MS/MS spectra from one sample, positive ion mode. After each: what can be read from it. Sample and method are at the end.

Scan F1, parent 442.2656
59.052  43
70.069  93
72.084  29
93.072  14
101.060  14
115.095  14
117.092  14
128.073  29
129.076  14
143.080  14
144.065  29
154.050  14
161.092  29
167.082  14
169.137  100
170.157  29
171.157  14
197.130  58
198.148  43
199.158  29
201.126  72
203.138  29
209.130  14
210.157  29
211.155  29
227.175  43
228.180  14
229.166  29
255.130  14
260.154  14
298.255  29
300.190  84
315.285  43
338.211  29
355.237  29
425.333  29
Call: Low-mass fragments fit 170.157 C10H20NO+, 161.092 C6H13N2O3+, 93.072 C7H9+. Retention 130 s.

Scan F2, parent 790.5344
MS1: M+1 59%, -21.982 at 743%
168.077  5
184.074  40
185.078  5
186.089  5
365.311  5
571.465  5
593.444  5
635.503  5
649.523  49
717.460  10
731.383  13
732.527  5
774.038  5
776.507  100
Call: Ion formula probably C45H77NO8P+. Retention 131 s.

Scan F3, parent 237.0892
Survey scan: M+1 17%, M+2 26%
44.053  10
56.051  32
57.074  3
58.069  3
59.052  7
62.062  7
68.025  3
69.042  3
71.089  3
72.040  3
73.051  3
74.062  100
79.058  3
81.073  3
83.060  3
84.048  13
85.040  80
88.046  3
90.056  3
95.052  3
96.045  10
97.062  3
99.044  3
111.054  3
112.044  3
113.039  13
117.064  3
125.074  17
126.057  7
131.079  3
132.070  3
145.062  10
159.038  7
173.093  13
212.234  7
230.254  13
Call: Low-mass fragments fit 85.040 C3H5N2O+, 56.051 C3H6N+. Retention 131 s.

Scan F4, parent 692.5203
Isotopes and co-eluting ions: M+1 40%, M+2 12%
184.074  100 C5H15NO4P+
678.497  28
692.522  20 precursor
Call: Probably PC 29:0, C37H74NO8P, as [M+H]+. Confidence 0.81. Retention 131 s.

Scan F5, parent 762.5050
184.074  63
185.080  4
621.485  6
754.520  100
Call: Ion formula probably C43H73NO8P+. Much of the strong signal is not assigned to this ion. Retention 131 s.

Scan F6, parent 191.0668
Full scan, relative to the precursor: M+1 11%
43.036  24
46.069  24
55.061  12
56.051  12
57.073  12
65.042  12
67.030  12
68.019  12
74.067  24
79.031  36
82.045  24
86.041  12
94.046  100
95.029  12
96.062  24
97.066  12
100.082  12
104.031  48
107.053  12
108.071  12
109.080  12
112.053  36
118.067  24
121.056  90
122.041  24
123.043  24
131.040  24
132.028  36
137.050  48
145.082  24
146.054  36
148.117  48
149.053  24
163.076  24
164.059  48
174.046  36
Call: Precursor loses HCN to 164.059. Low-mass fragments fit 118.067 C8H8N+, 67.030 C3H3N2+, 56.051 C3H6N+. Retention 132 s.

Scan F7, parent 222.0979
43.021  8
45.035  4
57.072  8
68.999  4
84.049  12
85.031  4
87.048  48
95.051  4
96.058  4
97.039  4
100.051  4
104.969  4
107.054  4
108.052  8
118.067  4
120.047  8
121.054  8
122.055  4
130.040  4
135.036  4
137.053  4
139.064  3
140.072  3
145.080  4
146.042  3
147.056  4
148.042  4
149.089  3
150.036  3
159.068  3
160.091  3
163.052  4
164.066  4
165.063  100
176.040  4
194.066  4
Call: Ion formula probably C9H12N5O2+. The call may need more than this one scan. Retention 132 s.

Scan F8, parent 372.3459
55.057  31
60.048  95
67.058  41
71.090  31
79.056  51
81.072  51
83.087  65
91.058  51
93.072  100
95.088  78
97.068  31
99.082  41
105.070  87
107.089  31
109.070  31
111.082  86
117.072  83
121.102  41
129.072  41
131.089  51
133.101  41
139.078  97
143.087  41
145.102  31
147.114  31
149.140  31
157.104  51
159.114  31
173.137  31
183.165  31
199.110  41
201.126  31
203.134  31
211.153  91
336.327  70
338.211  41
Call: Precursor loses 2 H2O to 336.327. Low-mass fragments fit 149.140 C5H17N4O+, 145.102 C11H13+, 143.087 C11H11+, 111.082 C7H11O+, 95.088 C7H11+, 93.072 C7H9+, 83.087 C6H11+, 81.072 C6H9+, 79.056 C6H7+. Retention 132 s.

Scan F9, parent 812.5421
184.074  52 C5H15NO4P+
756.537  100
794.509  5
Call: Ion C44H79NO10P+, likely [M+H]+ of C44H78NO10P; structure open. Likely class: Glycerophospholipids. Confidence 0.82. Retention 132 s.

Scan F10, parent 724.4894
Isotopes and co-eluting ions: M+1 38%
184.074  100 C5H15NO4P+
361.263  5
583.466  29
718.295  4
718.525  50
Call: Ion formula probably C40H71NO8P+. Confidence 0.80. Retention 133 s.

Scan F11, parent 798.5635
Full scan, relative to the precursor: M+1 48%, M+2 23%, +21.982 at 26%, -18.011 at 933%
184.074  86 C5H15NO4P+
732.541  100
780.537  13
Call: Ion formula probably C44H81NO9P+. Confidence 0.63. Retention 133 s.

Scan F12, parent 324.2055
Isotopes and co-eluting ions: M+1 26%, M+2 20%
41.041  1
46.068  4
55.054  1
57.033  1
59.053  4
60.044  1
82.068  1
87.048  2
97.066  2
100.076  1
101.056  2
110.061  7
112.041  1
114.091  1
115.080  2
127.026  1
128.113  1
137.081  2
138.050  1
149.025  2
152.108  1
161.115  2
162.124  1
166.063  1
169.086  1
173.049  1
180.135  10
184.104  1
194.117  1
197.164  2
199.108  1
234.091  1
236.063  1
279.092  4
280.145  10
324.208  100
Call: Low-mass fragments fit 112.041 C5H6NO2+, 60.044 C2H6NO+, 57.033 C3H5O+, 55.054 C4H7+. Retention 134 s.

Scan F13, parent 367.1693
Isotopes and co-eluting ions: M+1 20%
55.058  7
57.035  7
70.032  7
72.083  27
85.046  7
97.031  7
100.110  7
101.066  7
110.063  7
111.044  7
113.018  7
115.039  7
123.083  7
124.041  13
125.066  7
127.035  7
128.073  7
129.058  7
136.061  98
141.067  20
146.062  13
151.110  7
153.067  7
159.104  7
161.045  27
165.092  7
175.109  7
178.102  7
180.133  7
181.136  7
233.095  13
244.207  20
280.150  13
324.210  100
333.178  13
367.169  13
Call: Low-mass fragments fit 72.083 C4H10N+, 57.035 C3H5O+. Retention 134 s.

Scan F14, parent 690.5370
184.074  100 C5H15NO4P+
549.479  3
619.218  21
Call: Probably PC O-30:1, C38H76NO7P, as [M+H]+. Confidence 0.75. Retention 134 s.

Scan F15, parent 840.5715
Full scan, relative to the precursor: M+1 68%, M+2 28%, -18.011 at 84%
86.105  6
184.074  100 C5H15NO4P+
246.787  5
261.174  5
273.175  5
276.173  5 C13H27NO3P+
312.994  5
313.265  6
571.472  46
597.208  6
664.514  5
664.916  5
665.268  5
668.192  5
669.235  5
676.537  5
680.255  5
694.328  5
699.217  5
699.514  5
700.522  5
701.471  12
710.315  5
712.249  6
712.485  18
714.422  5
716.456  12 C37H67NO10P+ (loss of C9H16)
726.496  6
755.524  12 C42H76O9P+ (loss of C4H7NO)
781.496  6
782.533  12 C43H77NO9P+ (loss of C3H6O)
804.542  6
806.544  6 C45H77NO9P+ (loss of CH6O)
822.236  6
822.546  24
823.433  6
Call: Ion formula probably C46H83NO10P+. Confidence 0.59. Retention 134 s.

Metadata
Organism or sample type: Haliotis discus hannai
Instrument: ABI Sciex 5600 TripleTOF
Sample: material: hepatopancreas; method: positive ion mode, HILIC; acclimation: 30 °C for 62 days; treatment: 31 °C acute heat for 3 hours; heat exposure: group H exposure to 31°C for 3hours; chromatography: HILIC; Acquity UPLC BEH Amide (100 x 2.1mm, 1.7µm)
Project: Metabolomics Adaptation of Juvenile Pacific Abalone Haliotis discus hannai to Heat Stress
